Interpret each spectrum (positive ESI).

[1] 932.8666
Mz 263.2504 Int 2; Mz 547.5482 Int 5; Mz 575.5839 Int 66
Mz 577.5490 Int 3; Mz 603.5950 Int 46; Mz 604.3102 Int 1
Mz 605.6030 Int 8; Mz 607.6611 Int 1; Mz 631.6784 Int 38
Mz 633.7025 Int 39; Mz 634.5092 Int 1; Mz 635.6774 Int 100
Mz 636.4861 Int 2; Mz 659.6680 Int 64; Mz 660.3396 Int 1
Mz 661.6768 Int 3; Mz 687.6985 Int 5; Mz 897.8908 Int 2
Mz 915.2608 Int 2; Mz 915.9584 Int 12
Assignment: Ion formula probably C59H114NO6+. Eluted at 29.6 min.

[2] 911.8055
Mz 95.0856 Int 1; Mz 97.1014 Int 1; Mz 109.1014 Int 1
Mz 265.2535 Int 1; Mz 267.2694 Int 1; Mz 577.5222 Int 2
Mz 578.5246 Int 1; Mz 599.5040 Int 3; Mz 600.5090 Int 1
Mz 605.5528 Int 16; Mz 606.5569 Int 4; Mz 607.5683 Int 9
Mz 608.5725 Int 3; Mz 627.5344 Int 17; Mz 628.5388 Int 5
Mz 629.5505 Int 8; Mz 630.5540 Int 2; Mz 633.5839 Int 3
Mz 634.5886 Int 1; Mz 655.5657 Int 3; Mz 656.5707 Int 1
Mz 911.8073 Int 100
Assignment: Ion C57H108NaO6+, likely [M+Na]+ of C57H108O6; structure open. Likely class: Glycerolipids. Eluted at 29.6 min.
Peak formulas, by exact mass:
95.0856 C7H11+
97.1014 C7H13+
109.1014 C8H13+
265.2535 C18H33O+
267.2694 C18H35O+
577.5222 C37H69O4+
599.5040 C37H68NaO4+
605.5528 C39H73O4+
607.5683 C39H75O4+
627.5344 C39H72NaO4+
633.5839 C41H77O4+
655.5657 C41H76NaO4+
911.8073 precursor

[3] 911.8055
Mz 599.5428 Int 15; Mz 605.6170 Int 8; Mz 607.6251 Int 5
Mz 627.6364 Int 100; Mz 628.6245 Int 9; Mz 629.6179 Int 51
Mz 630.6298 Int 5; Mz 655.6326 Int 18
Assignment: Ion formula C57H108NaO6+; adduct and structure open. A better scan would help confirm this. Eluted at 29.6 min.

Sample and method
Source: Homo sapiens
Instrument: LTQ Velos ETD
Run details: method: LC-MS/MS lipidomics positive mode; material: blood plasma; clinical group: reference population, no known metabolic disease
Title: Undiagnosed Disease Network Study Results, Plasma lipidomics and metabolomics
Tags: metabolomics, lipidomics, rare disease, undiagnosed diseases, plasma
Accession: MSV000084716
